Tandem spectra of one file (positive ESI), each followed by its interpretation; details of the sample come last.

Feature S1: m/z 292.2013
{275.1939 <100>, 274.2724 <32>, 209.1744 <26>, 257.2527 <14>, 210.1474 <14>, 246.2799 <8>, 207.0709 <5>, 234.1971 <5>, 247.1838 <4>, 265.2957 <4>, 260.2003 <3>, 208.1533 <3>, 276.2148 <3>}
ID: Ion formula probably C16H26N3O2+. This scan alone may not settle the call. Retention time: 502 s.

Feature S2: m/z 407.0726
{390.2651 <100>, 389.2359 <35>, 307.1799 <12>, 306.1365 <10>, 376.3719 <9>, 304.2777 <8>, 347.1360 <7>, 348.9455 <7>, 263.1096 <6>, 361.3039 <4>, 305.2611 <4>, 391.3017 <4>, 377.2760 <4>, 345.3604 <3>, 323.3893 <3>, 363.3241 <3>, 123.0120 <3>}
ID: Ion formula probably C20H16NaO8+. Another ion of the same compound would help confirm this. Much of the strong signal is not assigned to this ion. Retention time: 509 s.

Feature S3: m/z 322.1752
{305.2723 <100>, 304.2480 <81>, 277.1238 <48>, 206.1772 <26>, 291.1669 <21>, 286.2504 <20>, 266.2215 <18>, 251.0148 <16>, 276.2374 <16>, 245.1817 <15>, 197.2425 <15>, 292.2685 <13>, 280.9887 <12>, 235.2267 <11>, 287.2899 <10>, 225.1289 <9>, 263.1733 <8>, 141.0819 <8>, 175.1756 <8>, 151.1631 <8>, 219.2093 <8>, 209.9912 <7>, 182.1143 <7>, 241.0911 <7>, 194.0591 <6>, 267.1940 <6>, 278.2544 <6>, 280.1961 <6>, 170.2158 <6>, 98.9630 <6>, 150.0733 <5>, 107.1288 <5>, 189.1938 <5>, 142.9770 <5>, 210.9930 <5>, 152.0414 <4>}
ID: Ion formula probably C16H24N3O4+. This scan alone may not settle the call. Retention time: 510 s.

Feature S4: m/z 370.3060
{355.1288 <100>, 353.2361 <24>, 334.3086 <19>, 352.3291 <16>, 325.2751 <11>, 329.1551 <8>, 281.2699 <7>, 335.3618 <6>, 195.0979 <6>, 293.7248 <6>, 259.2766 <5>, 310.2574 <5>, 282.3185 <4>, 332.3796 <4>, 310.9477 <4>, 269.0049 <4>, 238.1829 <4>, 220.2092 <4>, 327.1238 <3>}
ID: Composition C20H40N3O3+; not identified further. This scan alone may not settle the call. Much of the strong signal is not assigned to this ion. Retention time: 511 s.

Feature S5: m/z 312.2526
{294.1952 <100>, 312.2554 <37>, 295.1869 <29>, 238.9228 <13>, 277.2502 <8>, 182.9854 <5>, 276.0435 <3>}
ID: Ion formula probably C18H34NO3+. Another ion of the same compound would help confirm this. Much of the strong signal is not assigned to this ion. Retention time: 513 s.

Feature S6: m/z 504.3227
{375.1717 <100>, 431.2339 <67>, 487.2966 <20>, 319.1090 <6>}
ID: Ion formula probably C29H47NO4P+. Retention time: 514 s.
Chance of each structure for C29H43O4P [M+NH4]+: CC(C)(C)c1cc2c(c(C(C)(C)C)c1)OP(=O)(O)Oc1c(cc(C(C)(C)C)cc1C(C)(C)C)C2 0.47; none of these 0.53
Annotated peaks: 319.1090: C17H20O4P+; 375.1717: C21H28O4P+; 431.2339: C25H36O4P+ loss of C4H11N; 487.2966: C29H44O4P+ loss of NH3

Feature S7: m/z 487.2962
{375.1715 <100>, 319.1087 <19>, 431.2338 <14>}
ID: [M+H]+ of C29H43O4P; best candidate, uncertain: CC(C)(C)c1cc2c(c(C(C)(C)C)c1)OP(=O)(O)Oc1c(cc(C(C)(C)C)cc1C(C)(C)C)C2. Retention time: 515 s.
Chance of each structure for C29H43O4P [M+H]+: CC(C)(C)c1cc2c(c(C(C)(C)C)c1)OP(=O)(O)Oc1c(cc(C(C)(C)C)cc1C(C)(C)C)C2 0.54; CC(C)(C)c1ccc2c(C(C)(C)C)c1Cc1c(C(C)(C)C)ccc(c1C(C)(C)C)OP(=O)(O)O2 0.04; COP1(=O)Oc2c(cc(C(C)(C)C)cc2C(C)(C)C)-c2cc(C(C)(C)C)cc(C(C)(C)C)c2O1 0.04; CC(C)(C)c1cc2c(c(C(C)(C)C)c1)Cc1c(cc(C(C)(C)C)cc1C(C)(C)C)OP(=O)(O)O2 0.04; none of these 0.34
Annotated peaks: 319.1087: C17H20O4P+; 375.1715: C21H28O4P+; 431.2338: C25H36O4P+ loss of C4H8

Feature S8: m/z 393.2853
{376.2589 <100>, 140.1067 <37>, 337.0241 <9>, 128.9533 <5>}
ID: Composition C21H37N4O3+; not identified further. This scan alone may not settle the call. Retention time: 517 s.
Annotated peaks: 140.1067: C8H14NO+; 376.2589: C21H34N3O3+ loss of NH3

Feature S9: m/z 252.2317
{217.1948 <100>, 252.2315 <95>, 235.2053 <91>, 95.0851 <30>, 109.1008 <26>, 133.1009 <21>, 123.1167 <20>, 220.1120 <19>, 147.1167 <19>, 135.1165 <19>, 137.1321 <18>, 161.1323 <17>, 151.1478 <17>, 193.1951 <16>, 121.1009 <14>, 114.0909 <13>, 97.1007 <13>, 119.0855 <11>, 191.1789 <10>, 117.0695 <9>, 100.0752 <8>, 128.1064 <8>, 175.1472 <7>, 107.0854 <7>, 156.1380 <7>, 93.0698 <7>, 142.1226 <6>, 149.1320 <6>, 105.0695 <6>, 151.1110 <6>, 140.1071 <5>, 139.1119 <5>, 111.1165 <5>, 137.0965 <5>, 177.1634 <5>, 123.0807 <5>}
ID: Ion C16H30NO+, likely [M+H]+ of C16H29NO; structure open. Retention time: 519 s.
Annotated peaks: 93.0698: C7H9+; 95.0851: C7H11+; 97.1007: C7H13+; 100.0752: C5H10NO+; 105.0695: C8H9+; 107.0854: C8H11+; 109.1008: C8H13+; 111.1165: C8H15+; 114.0909: C6H12NO+; 117.0695: C9H9+; 119.0855: C9H11+; 121.1009: C9H13+; 123.0807: C8H11O+; 123.1167: C9H15+; 128.1064: C7H14NO+; 133.1009: C10H13+; 135.1165: C10H15+; 137.0965: C9H13O+; 137.1321: C10H17+; 139.1119: C9H15O+; 140.1071: C8H14NO+; 142.1226: C8H16NO+; 149.1320: C11H17+; 151.1110: C10H15O+; 151.1478: C11H19+; 156.1380: C9H18NO+ loss of C7H12; 175.1472: C13H19+ loss of C3H11NO; 177.1634: C13H21+ loss of C3H9NO; 191.1789: C14H23+ loss of C2H7NO; 193.1951: C14H25+ loss of C2H5NO; 217.1948: C16H25+ loss of H2O + NH3; 235.2053: C16H27O+ loss of NH3; 252.2315: precursor

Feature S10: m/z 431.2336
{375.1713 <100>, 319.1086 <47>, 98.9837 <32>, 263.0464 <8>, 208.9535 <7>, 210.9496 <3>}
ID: Neutral losses: C4H8 to 375.1713. Candidate ion formulas, none certain: C25H36O4P+ (71% of fragment height). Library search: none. Retention time: 520 s.

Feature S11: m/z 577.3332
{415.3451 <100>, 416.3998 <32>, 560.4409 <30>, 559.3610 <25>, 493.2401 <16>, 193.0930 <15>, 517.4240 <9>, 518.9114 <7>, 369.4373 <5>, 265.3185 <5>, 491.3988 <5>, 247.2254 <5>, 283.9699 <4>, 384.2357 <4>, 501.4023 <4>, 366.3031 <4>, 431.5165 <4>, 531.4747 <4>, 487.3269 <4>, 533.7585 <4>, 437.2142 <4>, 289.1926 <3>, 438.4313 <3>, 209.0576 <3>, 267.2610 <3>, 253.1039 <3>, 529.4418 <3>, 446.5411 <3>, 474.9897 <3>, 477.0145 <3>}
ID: Composition C30H50NaO9+; not identified further. This scan alone may not settle the call. Retention time: 530 s.

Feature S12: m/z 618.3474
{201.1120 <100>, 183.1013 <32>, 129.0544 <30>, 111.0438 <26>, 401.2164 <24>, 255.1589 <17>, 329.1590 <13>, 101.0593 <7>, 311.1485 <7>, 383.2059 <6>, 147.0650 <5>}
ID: [M+NH4]+ of C30H48O12; best candidate, uncertain: (AA-BD)3 cyclic, O=C1CCCCC(=O)OCCCCOC(=O)CCCCC(=O)OCCCCOC(=O)CCCCC(=O)OCCCCO1. Retention time: 531 s.
Chance of each structure for C30H48O12 [M+NH4]+: (AA-BD)3 cyclic, O=C1CCCCC(=O)OCCCCOC(=O)CCCCC(=O)OCCCCOC(=O)CCCCC(=O)OCCCCO1 0.67; none of these 0.33
Annotated peaks: 101.0593: C5H9O2+; 111.0438: C6H7O2+; 129.0544: C6H9O3+; 147.0650: C6H11O4+; 183.1013: C10H15O3+; 201.1120: C10H17O4+; 255.1589: C14H23O4+; 311.1485: C16H23O6+; 329.1590: C16H25O7+; 383.2059: C20H31O7+; 401.2164: C20H33O8+

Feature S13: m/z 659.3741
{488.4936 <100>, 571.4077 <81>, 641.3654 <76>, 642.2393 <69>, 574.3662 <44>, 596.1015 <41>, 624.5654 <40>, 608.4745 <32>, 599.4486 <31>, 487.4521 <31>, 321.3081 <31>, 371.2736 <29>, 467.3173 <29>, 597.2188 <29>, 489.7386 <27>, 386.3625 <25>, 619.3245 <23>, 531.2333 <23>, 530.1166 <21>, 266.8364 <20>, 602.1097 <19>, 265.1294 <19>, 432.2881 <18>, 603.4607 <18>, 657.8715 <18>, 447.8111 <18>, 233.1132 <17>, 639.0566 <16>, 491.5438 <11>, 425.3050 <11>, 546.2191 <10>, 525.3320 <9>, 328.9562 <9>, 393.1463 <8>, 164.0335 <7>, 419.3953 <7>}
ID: Composition C32H55N2O12+; not identified further. Another ion of the same compound would help confirm this. Much of the strong signal is not assigned to this ion. Retention time: 535 s.

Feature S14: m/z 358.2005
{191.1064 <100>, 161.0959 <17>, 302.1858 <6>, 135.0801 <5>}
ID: Likely Bisphenol A diglycidyl ether, CC(C)(c1ccc(OCC2CO2)cc1)c1ccc(OCC2CO2)cc1 (C21H24O4, [M+NH4]+). Retention time: 535 s.
Chance of each structure for C21H24O4 [M+NH4]+: Bisphenol A diglycidyl ether, CC(C)(c1ccc(OCC2CO2)cc1)c1ccc(OCC2CO2)cc1 0.80; none of these 0.20
Annotated peaks: 135.0801: C9H11O+; 161.0959: C11H13O+; 191.1064: C12H15O2+

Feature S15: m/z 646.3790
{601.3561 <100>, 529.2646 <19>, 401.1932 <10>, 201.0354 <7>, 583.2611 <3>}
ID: No confident formula. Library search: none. Retention time: 537 s.

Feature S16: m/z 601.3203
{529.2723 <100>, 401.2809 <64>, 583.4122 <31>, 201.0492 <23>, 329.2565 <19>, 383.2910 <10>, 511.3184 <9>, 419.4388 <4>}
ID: Composition C30H49O12+; not identified further. This scan alone may not settle the call. Much of the strong signal is not assigned to this ion. Retention time: 546 s.

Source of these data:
Organism or sample type: Homo sapiens
Instrument: LTQ Orbitrap Velos
Study design: Human Calu-3 2B4 lung cells were mock-treated or infected with MERS-CoV variants (icMERS, RFP-reporter, and deletion mutants delta16, delta35, delta4b) and sampled over a time course. Lipid extracts were analysed to study the host lipidome response to infection.
This injection: time: 3 hours; treatment: MERS-CoV delta35 mutant infection; material: Calu-3 2B4 cells; method: lipidomics, positive mode
Study: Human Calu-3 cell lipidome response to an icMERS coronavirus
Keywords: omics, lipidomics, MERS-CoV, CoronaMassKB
